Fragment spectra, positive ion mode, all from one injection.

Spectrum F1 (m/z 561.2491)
120.0445 -> I=10 <C7H6NO+>
134.0964 -> I=6 <C9H12N+>
281.1280 -> I=100 <C17H17N2O2+>
282.1315 -> I=18
Annotation: Likely cyclopeptine, CN1C(=O)c2ccccc2NC(=O)C1Cc1ccccc1 (C17H16N2O2, [2M+H]+). Likely class: Benzodiazepines. This ion alone may not settle the call. tR 221 s.

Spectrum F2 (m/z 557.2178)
86.0969 -> I=3
91.0546 -> I=2
120.0441 -> I=6 <C7H6NO+>
132.0809 -> I=4
132.1019 -> I=3
279.1123 -> I=100 <C17H15N2O2+>
280.1154 -> I=17
281.1277 -> I=17
Annotation: Tentatively 3-benzylidene-4-methyl-1H-1,4-benzodiazepine-2,5-dione, CN1C(=O)c2ccccc2NC(=O)C1=Cc1ccccc1 or a related isomer (C17H14N2O2, [2M+H]+). This ion alone may not settle the call. tR 228 s.

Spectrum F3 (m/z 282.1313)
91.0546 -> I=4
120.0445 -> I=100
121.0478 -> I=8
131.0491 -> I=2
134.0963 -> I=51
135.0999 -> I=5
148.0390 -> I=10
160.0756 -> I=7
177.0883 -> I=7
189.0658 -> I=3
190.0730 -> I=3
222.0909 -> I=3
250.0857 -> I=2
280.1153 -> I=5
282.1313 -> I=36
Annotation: Likely cyclopeptine, CN1C(=O)c2ccccc2NC(=O)C1Cc1ccccc1 (C17H16N2O2, [M+H]+). Likely class: Benzodiazepines. The selected precursor is its M+1 isotope peak. tR 234 s.

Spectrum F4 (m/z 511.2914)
55.0549 -> I=2
72.0814 -> I=97 <C4H10N+>
73.0847 -> I=3
120.0808 -> I=46 <C8H10N+>
121.0841 -> I=4
132.1016 -> I=3
166.0860 -> I=20 <C9H12NO2+>
167.0889 -> I=2
171.1490 -> I=8 <C9H19N2O+>
199.1440 -> I=10 <C10H19N2O2+>
219.1489 -> I=100 <C13H19N2O+>
220.1525 -> I=12
247.1436 -> I=69 <C14H19N2O2+>
248.1468 -> I=9
265.1539 -> I=22
266.1577 -> I=4
412.2202 -> I=32
413.2220 -> I=4
Annotation: Likely Bilaid A, CC(C)C(NC(=O)C(N)Cc1ccccc1)C(=O)NC(C(=O)NC(Cc1ccccc1)C(=O)O)C(C)C or a close isomer (C28H38N4O5, [M+H]+). tR 236 s.
Structure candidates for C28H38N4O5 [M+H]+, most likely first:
- Bilaid A, CC(C)C(NC(=O)C(N)Cc1ccccc1)C(=O)NC(C(=O)NC(Cc1ccccc1)C(=O)O)C(C)C, p=71%
- something else, p=29%

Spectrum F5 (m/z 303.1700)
69.0706 -> I=100 <C5H9+>
70.0739 -> I=5
114.0551 -> I=56 <C5H8NO2+>
115.0586 -> I=3
148.0755 -> I=32 <C9H10NO+>
149.0792 -> I=3
174.0549 -> I=6 <C10H8NO2+>
207.1125 -> I=12 <C11H15N2O2+ (loss of C6H8O)>
226.1221 -> I=16 <C15H16NO+ (loss of C2H7NO2)>
227.1253 -> I=2
244.1328 -> I=10 <C15H18NO2+ (loss of C2H5NO)>
285.1592 -> I=3
Annotation: Tentatively Brocaeloid B, C=CC(C)(C)C(=O)Nc1ccccc1C(=O)CCNC(C)=O or a related isomer (C17H22N2O3, [M+H]+). Likely class: Organooxygen compounds. tR 238 s.
Structure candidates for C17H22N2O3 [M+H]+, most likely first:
- Brocaeloid B, C=CC(C)(C)C(=O)Nc1ccccc1C(=O)CCNC(C)=O, p=40%
- CC(=O)NCCC(=O)c1ccccc1NC(=O)C1CCCC1 (in silico), p=3%
- something else, p=57%

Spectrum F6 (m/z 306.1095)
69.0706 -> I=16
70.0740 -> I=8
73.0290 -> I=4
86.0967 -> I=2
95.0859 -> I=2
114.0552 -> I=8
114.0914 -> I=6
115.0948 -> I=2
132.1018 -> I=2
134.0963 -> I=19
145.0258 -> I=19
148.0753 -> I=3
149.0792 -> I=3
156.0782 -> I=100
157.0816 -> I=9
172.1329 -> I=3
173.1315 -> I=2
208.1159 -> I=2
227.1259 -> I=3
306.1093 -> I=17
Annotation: Small ions: 134.0963 C9H12N+, 114.0914 C6H12NO+, 114.0552 C5H8NO2+. Formula candidates: C12H21NO6P+, score 0.46. tR 241 s.

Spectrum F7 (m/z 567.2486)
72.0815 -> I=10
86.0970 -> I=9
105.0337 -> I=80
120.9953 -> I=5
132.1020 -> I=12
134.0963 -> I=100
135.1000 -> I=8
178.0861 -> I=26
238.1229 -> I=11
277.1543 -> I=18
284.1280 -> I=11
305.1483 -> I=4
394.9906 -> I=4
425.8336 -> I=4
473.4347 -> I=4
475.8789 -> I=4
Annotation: Formula candidates: C34H35N2O6+, score 0.60. The first would be C34H34N2O6 as [M+H]+. Under C34H35N2O6+: assigned ions: 284.1280 C17H18NO3+, 277.1543 C15H21N2O3+, 238.1229 C16H16NO+, 178.0861 C10H12NO2+, 134.0963 C9H12N+, 132.1020 C6H14NO2+, 105.0337 C7H5O+, 86.0970 C5H12N+, 72.0815 C4H10N+. tR 243 s.

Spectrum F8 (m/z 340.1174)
73.0290 -> I=100 <C3H5O2+>
74.0325 -> I=3
103.0392 -> I=4
238.0857 -> I=16 <C15H12NO2+>
239.0890 -> I=2
250.0858 -> I=52 <C16H12NO2+ (loss of C3H6O3)>
251.0892 -> I=8
Annotation: Best ion formula, uncertain: C19H18NO5+. tR 262 s.

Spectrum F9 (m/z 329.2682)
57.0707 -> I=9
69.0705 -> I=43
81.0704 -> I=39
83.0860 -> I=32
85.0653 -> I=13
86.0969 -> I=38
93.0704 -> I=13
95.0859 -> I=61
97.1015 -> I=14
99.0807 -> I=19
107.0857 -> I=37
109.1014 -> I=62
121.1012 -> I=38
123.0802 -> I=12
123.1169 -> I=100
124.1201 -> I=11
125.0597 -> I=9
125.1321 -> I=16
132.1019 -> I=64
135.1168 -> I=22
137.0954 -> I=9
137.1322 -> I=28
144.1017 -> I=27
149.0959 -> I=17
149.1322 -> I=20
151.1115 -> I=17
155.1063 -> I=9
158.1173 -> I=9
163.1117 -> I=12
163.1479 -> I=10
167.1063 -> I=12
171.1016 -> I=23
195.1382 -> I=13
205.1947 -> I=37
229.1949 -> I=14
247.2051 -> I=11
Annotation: Small ions: 171.1016 C9H15O3+, 125.0597 C7H9O2+, 123.1169 C9H15+, 123.0802 C8H11O+, 109.1014 C8H13+, 107.0857 C8H11+, 99.0807 C6H11O+, 97.1015 C7H13+, 95.0859 C7H11+, 93.0704 C7H9+, 86.0969 C5H12N+, 85.0653 C5H9O+, 83.0860 C6H11+, 81.0704 C6H9+. tR 266 s.

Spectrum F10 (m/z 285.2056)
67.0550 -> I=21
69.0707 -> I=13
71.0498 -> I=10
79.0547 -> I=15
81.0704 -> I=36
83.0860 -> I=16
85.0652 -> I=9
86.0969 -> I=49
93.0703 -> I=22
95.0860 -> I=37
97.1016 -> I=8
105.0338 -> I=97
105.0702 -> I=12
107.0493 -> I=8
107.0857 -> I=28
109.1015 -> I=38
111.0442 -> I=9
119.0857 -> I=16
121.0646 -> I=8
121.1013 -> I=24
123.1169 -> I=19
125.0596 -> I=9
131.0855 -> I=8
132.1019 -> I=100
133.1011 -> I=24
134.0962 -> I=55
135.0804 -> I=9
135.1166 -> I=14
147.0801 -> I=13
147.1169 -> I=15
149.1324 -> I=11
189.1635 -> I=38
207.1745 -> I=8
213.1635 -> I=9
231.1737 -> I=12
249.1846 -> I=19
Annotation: Mass differences fit 2 H2O to 249.1846, 3 H2O to 231.1737. Small ions: 149.1324 C11H17+, 134.0962 C9H12N+, 125.0596 C7H9O2+, 123.1169 C9H15+, 111.0442 C6H7O2+, 109.1015 C8H13+, 107.0857 C8H11+, 97.1016 C7H13+, 95.0860 C7H11+, 93.0703 C7H9+, 86.0969 C5H12N+, 85.0652 C5H9O+, 83.0860 C6H11+, 81.0704 C6H9+, 79.0547 C6H7+. tR 267 s.

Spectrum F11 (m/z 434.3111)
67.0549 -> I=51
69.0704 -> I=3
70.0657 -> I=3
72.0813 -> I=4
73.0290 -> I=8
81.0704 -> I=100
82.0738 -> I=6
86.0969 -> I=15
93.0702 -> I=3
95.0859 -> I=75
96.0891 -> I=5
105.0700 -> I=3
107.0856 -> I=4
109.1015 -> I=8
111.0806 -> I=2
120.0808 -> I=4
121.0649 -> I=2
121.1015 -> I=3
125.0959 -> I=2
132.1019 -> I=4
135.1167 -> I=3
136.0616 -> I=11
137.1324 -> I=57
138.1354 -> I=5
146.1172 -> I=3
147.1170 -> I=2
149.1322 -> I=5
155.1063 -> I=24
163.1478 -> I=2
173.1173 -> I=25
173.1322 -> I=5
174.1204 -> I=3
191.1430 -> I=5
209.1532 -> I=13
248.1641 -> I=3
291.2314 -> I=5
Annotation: Formula candidates: C22H44NO7+, score 0.57. Under C22H44NO7+: peaks explained: 291.2314 C19H31O2+, 209.1532 C13H21O2+, 191.1430 C13H19O+, 173.1322 C13H17+, 173.1173 C9H17O3+, 155.1063 C9H15O2+, 149.1322 C11H17+, 137.1324 C10H17+, 109.1015 C8H13+, 95.0859 C7H11+, 81.0704 C6H9+, 73.0290 C3H5O2+, 67.0549 C5H7+. tR 277 s.

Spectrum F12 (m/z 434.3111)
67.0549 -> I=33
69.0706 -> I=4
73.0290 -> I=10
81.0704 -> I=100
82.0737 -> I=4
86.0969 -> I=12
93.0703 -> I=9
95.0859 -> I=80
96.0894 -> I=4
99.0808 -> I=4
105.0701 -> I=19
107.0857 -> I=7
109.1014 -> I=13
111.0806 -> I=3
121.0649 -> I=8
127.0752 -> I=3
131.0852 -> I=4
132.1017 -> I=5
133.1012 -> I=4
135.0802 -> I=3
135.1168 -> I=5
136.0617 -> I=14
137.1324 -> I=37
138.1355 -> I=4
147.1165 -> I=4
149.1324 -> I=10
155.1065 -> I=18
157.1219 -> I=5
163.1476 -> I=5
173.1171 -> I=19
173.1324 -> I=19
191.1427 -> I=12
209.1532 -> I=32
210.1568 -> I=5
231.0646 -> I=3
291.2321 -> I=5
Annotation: Formula candidates: C22H44NO7+, score 0.62. Under C22H44NO7+: main product ions: 291.2321 C19H31O2+, 209.1532 C13H21O2+, 191.1427 C13H19O+, 173.1324 C13H17+, 173.1171 C9H17O3+, 163.1476 C12H19+, 157.1219 C9H17O2+, 155.1065 C9H15O2+, 149.1324 C11H17+, 137.1324 C10H17+, 121.0649 C8H9O+, 109.1014 C8H13+, 107.0857 C8H11+, 105.0701 C8H9+, 99.0808 C6H11O+, 95.0859 C7H11+, 93.0703 C7H9+, 81.0704 C6H9+, 73.0290 C3H5O2+, 69.0706 C5H9+, 67.0549 C5H7+. tR 280 s.

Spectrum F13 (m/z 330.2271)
86.0969 -> I=17 <C5H12N+>
104.0709 -> I=6 <C4H10NO2+>
114.0915 -> I=100 <C6H12NO+>
115.0949 -> I=6
132.1019 -> I=40 <C6H14NO2+>
133.1057 -> I=2
142.0862 -> I=39 <C7H12NO2+>
143.0898 -> I=3
158.1174 -> I=5 <C8H16NO2+>
160.0966 -> I=50 <C7H14NO3+>
161.1000 -> I=4
295.2264 -> I=2
Annotation: Ion C17H32NO5+, likely [M+H]+ of C17H31NO5; structure open. Likely class: Carboxylic acids and derivatives. tR 284 s.

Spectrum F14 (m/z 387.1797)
69.0341 -> I=3
73.0291 -> I=34 <C3H5O2+>
105.0338 -> I=19 <C7H5O+>
105.0701 -> I=100 <C8H9+>
106.0734 -> I=8
119.0494 -> I=2
121.0648 -> I=8 <C8H9O+>
134.0962 -> I=9
165.0546 -> I=4
238.1222 -> I=8
Annotation: Tentatively Cc1ccc(C2OC3COC(c4ccc(C)cc4)OC3C(C(O)CO)O2)cc1 (C22H26O6, [M+H]+). tR 288 s.
Structure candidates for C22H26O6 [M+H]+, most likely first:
- Cc1ccc(C2OC3COC(c4ccc(C)cc4)OC3C(C(O)CO)O2)cc1, p=59%
- Cc1ccc(C2OC3COC(c4ccccc4C)OC3C(C(O)CO)O2)cc1, p=8%
- Cc1cccc(C2OC3COC(c4cccc(C)c4)OC3C(C(O)CO)O2)c1, p=7%
- something else, p=26%

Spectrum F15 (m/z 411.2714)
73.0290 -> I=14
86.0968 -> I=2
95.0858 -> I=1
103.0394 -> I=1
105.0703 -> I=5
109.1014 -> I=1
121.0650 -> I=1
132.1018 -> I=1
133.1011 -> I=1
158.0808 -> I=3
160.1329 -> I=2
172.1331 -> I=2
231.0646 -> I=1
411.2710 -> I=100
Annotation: Small ions: 172.1331 C9H18NO2+, 132.1018 C6H14NO2+, 121.0650 C8H9O+, 105.0703 C8H9+, 103.0394 C4H7O3+, 86.0968 C5H12N+. tR 290 s.

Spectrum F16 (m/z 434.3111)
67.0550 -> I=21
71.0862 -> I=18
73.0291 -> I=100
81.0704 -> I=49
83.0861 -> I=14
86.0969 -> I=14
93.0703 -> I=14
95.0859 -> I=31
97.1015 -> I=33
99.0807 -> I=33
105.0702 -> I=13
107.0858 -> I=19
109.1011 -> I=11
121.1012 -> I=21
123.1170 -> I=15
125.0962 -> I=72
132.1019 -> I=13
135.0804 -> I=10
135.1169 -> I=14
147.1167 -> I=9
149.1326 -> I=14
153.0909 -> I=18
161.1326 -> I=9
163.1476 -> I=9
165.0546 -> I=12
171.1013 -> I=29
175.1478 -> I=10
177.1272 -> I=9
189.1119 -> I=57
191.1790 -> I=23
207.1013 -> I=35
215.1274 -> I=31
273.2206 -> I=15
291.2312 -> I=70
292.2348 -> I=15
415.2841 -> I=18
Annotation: Small ions: 171.1013 C9H15O3+, 161.1326 C12H17+, 149.1326 C11H17+, 147.1167 C11H15+, 135.0804 C9H11O+, 132.1019 C6H14NO2+, 125.0962 C8H13O+, 123.1170 C9H15+, 109.1011 C8H13+, 107.0858 C8H11+, 105.0702 C8H9+, 99.0807 C6H11O+, 97.1015 C7H13+, 95.0859 C7H11+, 93.0703 C7H9+, 86.0969 C5H12N+, 83.0861 C6H11+, 81.0704 C6H9+. tR 294 s.

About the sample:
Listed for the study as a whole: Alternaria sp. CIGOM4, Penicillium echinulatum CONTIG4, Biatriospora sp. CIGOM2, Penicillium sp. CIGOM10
MS platform: Q Exactive Plus
Run details: extract: methanol-chloroform 1:1, defatted with hexane; material: fungal solid rice culture extract
Study: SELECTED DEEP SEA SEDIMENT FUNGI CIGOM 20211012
